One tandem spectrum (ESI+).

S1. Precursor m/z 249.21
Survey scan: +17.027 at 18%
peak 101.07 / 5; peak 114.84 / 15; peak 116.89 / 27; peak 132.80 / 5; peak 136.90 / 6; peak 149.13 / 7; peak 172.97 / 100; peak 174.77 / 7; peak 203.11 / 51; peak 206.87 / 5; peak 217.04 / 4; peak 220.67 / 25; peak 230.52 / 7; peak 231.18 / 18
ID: Best ion formula, uncertain: C13H29O4+. The call may need more than this one scan. It comes off at 311 s. Energy setting: 35.

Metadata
MS platform: LTQ-FT (Thermo Fisher Scientific)
This injection: blank or medium control
Study: Untargeted metabolome analysis of foods using LC-MS (1)
